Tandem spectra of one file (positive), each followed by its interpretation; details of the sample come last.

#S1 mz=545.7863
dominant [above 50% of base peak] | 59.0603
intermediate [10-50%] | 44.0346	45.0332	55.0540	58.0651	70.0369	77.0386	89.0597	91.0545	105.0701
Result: Small ions: 105.0701 C8H9+, 91.0545 C7H7+, 89.0597 C4H9O2+, 77.0386 C6H5+, 59.0603 C2H7N2+, 58.0651 C3H8N+, 55.0540 C4H7+, 45.0332 C2H5O+. No formula scored well. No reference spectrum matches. Eluted at 10.4 min.

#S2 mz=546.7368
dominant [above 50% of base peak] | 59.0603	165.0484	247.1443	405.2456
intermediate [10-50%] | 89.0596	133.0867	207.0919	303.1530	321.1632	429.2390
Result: Small ions: 89.0596 C4H9O2+, 59.0603 C2H7N2+. No formula scored well. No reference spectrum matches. Eluted at 10.2 min.

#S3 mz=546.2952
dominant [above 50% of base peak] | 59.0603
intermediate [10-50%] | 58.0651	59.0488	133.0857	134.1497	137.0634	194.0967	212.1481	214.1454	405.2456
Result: Small ions: 59.0603 C2H7N2+, 59.0488 C3H7O+, 58.0651 C3H8N+. No formula scored well. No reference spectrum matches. Eluted at 10.4 min.

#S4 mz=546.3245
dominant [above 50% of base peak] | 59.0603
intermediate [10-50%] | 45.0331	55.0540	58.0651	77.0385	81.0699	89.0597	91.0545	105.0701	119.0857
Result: Small ions: 119.0857 C9H11+, 105.0701 C8H9+, 91.0545 C7H7+, 89.0597 C4H9O2+, 81.0699 C6H9+, 77.0385 C6H5+, 59.0603 C2H7N2+, 58.0651 C3H8N+, 55.0540 C4H7+, 45.0331 C2H5O+. No formula scored well. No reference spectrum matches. Eluted at 10.4 min.

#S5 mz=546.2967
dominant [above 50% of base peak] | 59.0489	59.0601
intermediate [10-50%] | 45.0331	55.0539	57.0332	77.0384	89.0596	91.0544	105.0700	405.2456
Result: Small ions: 105.0700 C8H9+, 91.0544 C7H7+, 89.0596 C4H9O2+, 77.0384 C6H5+, 59.0601 C2H7N2+, 59.0489 C3H7O+, 57.0332 C3H5O+, 55.0539 C4H7+, 45.0331 C2H5O+. No formula scored well. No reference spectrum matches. Eluted at 10.3 min.

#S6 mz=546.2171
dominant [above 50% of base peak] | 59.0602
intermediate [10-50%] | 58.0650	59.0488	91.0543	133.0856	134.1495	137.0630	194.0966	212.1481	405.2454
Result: Small ions: 91.0543 C7H7+, 59.0602 C2H7N2+, 59.0488 C3H7O+, 58.0650 C3H8N+. No formula scored well. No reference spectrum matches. Eluted at 10.4 min.

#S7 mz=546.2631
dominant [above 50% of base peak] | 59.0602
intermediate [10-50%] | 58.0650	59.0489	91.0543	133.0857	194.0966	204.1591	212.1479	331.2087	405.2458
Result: Neutral losses: C2H8NO4P to 405.2458. Small ions: 91.0543 C7H7+, 59.0602 C2H7N2+, 59.0489 C3H7O+, 58.0650 C3H8N+. No formula scored well. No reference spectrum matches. Eluted at 10.4 min.

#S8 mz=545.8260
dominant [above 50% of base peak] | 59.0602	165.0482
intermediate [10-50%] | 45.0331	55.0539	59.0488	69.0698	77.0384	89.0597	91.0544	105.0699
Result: Small ions: 105.0699 C8H9+, 91.0544 C7H7+, 89.0597 C4H9O2+, 77.0384 C6H5+, 69.0698 C5H9+, 59.0602 C2H7N2+, 59.0488 C3H7O+, 55.0539 C4H7+, 45.0331 C2H5O+. No formula scored well. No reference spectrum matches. Eluted at 10.1 min.

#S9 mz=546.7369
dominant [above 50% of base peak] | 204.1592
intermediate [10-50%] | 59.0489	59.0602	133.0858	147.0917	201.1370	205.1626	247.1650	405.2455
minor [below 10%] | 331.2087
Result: Small ions: 147.0917 C9H11N2+, 59.0602 C2H7N2+, 59.0489 C3H7O+. No formula scored well. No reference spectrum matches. Eluted at 10.3 min.

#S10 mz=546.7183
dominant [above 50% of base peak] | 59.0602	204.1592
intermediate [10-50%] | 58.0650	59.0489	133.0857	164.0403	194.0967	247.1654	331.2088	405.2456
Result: Small ions: 59.0602 C2H7N2+, 59.0489 C3H7O+, 58.0650 C3H8N+. No formula scored well. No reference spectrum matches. Eluted at 10.4 min.

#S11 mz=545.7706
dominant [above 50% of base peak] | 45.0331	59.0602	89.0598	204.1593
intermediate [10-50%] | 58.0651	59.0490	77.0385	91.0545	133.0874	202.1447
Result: Small ions: 91.0545 C7H7+, 89.0598 C4H9O2+, 77.0385 C6H5+, 59.0602 C2H7N2+, 59.0490 C3H7O+, 58.0651 C3H8N+, 45.0331 C2H5O+. No formula scored well. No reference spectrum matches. Eluted at 10.3 min.

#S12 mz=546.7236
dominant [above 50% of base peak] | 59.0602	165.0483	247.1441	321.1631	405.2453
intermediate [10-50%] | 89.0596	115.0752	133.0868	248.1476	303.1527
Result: Small ions: 115.0752 C6H11O2+, 89.0596 C4H9O2+, 59.0602 C2H7N2+. No formula scored well. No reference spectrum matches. Eluted at 10.1 min.

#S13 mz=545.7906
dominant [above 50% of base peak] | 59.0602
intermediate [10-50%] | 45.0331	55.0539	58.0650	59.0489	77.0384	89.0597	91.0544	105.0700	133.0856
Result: Small ions: 105.0700 C8H9+, 91.0544 C7H7+, 89.0597 C4H9O2+, 77.0384 C6H5+, 59.0602 C2H7N2+, 59.0489 C3H7O+, 58.0650 C3H8N+, 55.0539 C4H7+, 45.0331 C2H5O+. No formula scored well. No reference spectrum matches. Eluted at 10.4 min.

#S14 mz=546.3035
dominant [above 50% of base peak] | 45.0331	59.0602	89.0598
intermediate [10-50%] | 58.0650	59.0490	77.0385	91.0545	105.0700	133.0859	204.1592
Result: Small ions: 105.0700 C8H9+, 91.0545 C7H7+, 89.0598 C4H9O2+, 77.0385 C6H5+, 59.0602 C2H7N2+, 59.0490 C3H7O+, 58.0650 C3H8N+, 45.0331 C2H5O+. No formula scored well. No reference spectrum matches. Eluted at 10.3 min.

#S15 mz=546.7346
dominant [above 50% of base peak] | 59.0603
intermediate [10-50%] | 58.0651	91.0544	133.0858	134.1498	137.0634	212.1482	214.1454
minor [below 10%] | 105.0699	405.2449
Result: Small ions: 105.0699 C8H9+, 91.0544 C7H7+, 59.0603 C2H7N2+, 58.0651 C3H8N+. No formula scored well. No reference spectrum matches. Eluted at 10.4 min.

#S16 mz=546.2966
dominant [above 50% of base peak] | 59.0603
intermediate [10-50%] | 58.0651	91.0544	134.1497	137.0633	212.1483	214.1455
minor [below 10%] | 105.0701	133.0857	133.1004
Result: Small ions: 105.0701 C8H9+, 91.0544 C7H7+, 59.0603 C2H7N2+, 58.0651 C3H8N+. No formula scored well. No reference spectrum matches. Eluted at 10.4 min.

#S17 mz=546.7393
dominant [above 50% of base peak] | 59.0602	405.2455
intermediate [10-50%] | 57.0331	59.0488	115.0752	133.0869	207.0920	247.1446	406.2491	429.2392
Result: Small ions: 115.0752 C6H11O2+, 59.0602 C2H7N2+, 59.0488 C3H7O+, 57.0331 C3H5O+. No formula scored well. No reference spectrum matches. Eluted at 10.2 min.

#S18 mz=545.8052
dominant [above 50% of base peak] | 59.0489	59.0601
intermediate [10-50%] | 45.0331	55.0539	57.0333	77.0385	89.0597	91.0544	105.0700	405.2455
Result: Small ions: 105.0700 C8H9+, 91.0544 C7H7+, 89.0597 C4H9O2+, 77.0385 C6H5+, 59.0601 C2H7N2+, 59.0489 C3H7O+, 57.0333 C3H5O+, 55.0539 C4H7+, 45.0331 C2H5O+. No formula scored well. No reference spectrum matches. Eluted at 10.3 min.

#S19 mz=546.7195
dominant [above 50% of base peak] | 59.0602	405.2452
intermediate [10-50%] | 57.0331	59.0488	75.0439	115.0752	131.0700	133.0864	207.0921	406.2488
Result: Small ions: 131.0700 C6H11O3+, 115.0752 C6H11O2+, 75.0439 C3H7O2+, 59.0602 C2H7N2+, 59.0488 C3H7O+, 57.0331 C3H5O+. No formula scored well. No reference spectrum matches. Eluted at 10.2 min.

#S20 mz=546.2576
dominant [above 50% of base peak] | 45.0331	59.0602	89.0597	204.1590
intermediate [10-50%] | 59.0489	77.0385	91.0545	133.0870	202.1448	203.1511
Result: Small ions: 91.0545 C7H7+, 89.0597 C4H9O2+, 77.0385 C6H5+, 59.0602 C2H7N2+, 59.0489 C3H7O+, 45.0331 C2H5O+. No formula scored well. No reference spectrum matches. Eluted at 10.3 min.

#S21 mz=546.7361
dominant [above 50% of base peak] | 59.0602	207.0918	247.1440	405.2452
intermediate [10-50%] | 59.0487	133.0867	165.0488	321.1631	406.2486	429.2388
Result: Small ions: 59.0602 C2H7N2+, 59.0487 C3H7O+. No formula scored well. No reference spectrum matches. Eluted at 10.2 min.

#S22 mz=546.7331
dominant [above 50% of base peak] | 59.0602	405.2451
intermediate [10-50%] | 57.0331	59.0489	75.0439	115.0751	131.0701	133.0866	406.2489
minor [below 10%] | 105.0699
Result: Small ions: 131.0701 C6H11O3+, 115.0751 C6H11O2+, 105.0699 C8H9+, 75.0439 C3H7O2+, 59.0602 C2H7N2+, 59.0489 C3H7O+, 57.0331 C3H5O+. No formula scored well. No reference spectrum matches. Eluted at 10.2 min.

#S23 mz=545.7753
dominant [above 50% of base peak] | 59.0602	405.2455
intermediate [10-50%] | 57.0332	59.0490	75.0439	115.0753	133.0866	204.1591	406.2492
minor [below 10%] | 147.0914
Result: Small ions: 147.0914 C9H11N2+, 115.0753 C6H11O2+, 75.0439 C3H7O2+, 59.0602 C2H7N2+, 59.0490 C3H7O+, 57.0332 C3H5O+. No formula scored well. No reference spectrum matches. Eluted at 10.3 min.

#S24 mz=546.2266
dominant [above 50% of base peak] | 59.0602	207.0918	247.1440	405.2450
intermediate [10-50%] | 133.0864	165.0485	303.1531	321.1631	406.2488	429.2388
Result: Small ions: 59.0602 C2H7N2+. Tentative formulas, best first: C27H36N3O7S+, score 0.41. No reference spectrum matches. Eluted at 10.2 min.

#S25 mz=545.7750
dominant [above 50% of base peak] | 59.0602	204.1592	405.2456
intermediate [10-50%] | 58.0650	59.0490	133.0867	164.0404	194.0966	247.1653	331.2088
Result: Small ions: 59.0602 C2H7N2+, 59.0490 C3H7O+, 58.0650 C3H8N+. No formula scored well. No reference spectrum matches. Eluted at 10.3 min.

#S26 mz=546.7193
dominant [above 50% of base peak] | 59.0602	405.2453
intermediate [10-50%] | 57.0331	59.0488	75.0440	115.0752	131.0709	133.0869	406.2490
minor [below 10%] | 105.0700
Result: Small ions: 115.0752 C6H11O2+, 105.0700 C8H9+, 75.0440 C3H7O2+, 59.0602 C2H7N2+, 59.0488 C3H7O+, 57.0331 C3H5O+. No formula scored well. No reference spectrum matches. Eluted at 10.2 min.

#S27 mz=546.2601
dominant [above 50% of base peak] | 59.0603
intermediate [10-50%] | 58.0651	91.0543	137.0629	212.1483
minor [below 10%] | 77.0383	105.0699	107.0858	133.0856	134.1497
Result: Small ions: 107.0858 C8H11+, 105.0699 C8H9+, 91.0543 C7H7+, 77.0383 C6H5+, 59.0603 C2H7N2+, 58.0651 C3H8N+. No formula scored well. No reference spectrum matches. Eluted at 10.4 min.

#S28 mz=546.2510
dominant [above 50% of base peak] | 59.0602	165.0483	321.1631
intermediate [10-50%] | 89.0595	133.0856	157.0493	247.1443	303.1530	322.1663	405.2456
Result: Small ions: 89.0595 C4H9O2+, 59.0602 C2H7N2+. No formula scored well. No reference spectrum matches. Eluted at 10.1 min.

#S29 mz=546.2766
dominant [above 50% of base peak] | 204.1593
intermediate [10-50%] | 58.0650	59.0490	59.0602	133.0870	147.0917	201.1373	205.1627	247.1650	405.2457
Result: Tentative composition C23H40N5O10+. The call may need more than this one scan. Estimated probability 0.81. Eluted at 10.3 min.
Peak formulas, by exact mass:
- 247.1650: C11H23N2O4+
- 204.1593: C10H22NO3+
- 147.0917: C9H11N2+
- 59.0602: C2H7N2+
- 59.0490: C3H7O+
- 58.0650: C3H8N+

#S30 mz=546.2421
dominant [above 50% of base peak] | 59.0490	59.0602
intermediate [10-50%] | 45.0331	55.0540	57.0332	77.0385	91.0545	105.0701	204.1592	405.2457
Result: Small ions: 105.0701 C8H9+, 91.0545 C7H7+, 77.0385 C6H5+, 59.0602 C2H7N2+, 59.0490 C3H7O+, 57.0332 C3H5O+, 55.0540 C4H7+, 45.0331 C2H5O+. Tentative formulas, best first: C31H36N3O4S+, score 0.10. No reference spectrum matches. Eluted at 10.3 min.

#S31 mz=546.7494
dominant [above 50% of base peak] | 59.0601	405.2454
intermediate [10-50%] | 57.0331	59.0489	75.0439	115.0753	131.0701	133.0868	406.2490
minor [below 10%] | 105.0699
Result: Small ions: 131.0701 C6H11O3+, 115.0753 C6H11O2+, 105.0699 C8H9+, 75.0439 C3H7O2+, 59.0601 C2H7N2+, 59.0489 C3H7O+, 57.0331 C3H5O+. No formula scored well. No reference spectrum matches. Eluted at 10.3 min.

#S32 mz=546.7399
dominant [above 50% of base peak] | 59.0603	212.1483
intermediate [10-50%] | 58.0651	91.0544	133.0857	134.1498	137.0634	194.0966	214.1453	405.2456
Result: Small ions: 91.0544 C7H7+, 59.0603 C2H7N2+, 58.0651 C3H8N+. No formula scored well. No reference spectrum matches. Eluted at 10.4 min.

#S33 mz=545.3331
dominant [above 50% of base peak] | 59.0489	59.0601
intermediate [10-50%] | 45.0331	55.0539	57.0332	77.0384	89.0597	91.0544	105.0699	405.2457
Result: Small ions: 105.0699 C8H9+, 91.0544 C7H7+, 89.0597 C4H9O2+, 77.0384 C6H5+, 59.0601 C2H7N2+, 59.0489 C3H7O+, 57.0332 C3H5O+, 55.0539 C4H7+, 45.0331 C2H5O+. Tentative formulas, best first: C29H45N4O6+, score 0.14. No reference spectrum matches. Eluted at 10.2 min.

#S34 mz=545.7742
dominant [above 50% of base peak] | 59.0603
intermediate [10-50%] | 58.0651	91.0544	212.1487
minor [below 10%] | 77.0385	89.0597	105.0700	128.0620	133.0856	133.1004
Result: Small ions: 105.0700 C8H9+, 91.0544 C7H7+, 89.0597 C4H9O2+, 77.0385 C6H5+, 59.0603 C2H7N2+, 58.0651 C3H8N+. No formula scored well. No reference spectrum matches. Eluted at 10.5 min.

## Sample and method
Study organism: Water
Sample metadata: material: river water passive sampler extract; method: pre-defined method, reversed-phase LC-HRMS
